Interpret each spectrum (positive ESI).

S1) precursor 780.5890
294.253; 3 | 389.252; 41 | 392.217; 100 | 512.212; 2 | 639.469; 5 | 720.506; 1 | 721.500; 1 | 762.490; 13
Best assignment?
Tentative composition C45H83NO7P+. A better scan would help confirm this. Eluted at 22.7 min.

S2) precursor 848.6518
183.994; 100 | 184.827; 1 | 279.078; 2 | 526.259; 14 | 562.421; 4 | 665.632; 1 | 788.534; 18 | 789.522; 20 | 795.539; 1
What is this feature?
Likely the lipid PC O-42:6 (C50H90NO7P, [M+H]+). A better scan would help confirm this. Eluted at 22.7 min.

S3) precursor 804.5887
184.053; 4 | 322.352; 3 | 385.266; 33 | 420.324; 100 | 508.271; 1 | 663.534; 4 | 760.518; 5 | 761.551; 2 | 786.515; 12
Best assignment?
Tentatively the lipid PE 42:5 (C47H84NO8P, [M+H-H2O]+). Eluted at 22.7 min.

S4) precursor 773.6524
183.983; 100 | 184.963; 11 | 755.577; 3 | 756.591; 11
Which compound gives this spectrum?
Tentative composition C44H90N2O6P+. A better scan would help confirm this. Much of the strong signal is not assigned to this ion. Eluted at 22.8 min.

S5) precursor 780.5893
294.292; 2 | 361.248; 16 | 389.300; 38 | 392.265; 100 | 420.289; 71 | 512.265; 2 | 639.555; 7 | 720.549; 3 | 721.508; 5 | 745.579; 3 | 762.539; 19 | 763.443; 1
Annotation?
Tentative composition C45H83NO7P+. A better scan would help confirm this. Eluted at 22.8 min.

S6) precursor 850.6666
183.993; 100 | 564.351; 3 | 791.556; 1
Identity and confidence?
Tentative composition C50H93NO7P+. A better scan would help confirm this. Eluted at 22.9 min.

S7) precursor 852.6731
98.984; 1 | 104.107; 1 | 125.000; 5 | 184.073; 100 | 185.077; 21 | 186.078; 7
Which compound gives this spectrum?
Likely the lipid PC O-42:5 (C50H92NO7P, [M+H]+). The selected precursor is its M+2 isotope peak. Eluted at 22.9 min.

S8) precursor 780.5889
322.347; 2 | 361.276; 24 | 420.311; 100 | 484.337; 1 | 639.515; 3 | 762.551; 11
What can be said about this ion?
Tentative composition C45H83NO7P+. Class: Glycerophospholipids. A better scan would help confirm this. Eluted at 23.0 min.
Peak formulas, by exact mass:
361.276 C26H35N+•
420.311 C25H42NO4+

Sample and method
Sample origin: Homo sapiens
Acquired on: LTQ Velos ETD
Study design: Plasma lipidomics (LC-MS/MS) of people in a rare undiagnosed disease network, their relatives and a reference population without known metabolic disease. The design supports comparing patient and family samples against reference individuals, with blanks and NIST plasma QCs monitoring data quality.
Method: LC-MS/MS lipidomics positive mode
Material: blood plasma
Clinical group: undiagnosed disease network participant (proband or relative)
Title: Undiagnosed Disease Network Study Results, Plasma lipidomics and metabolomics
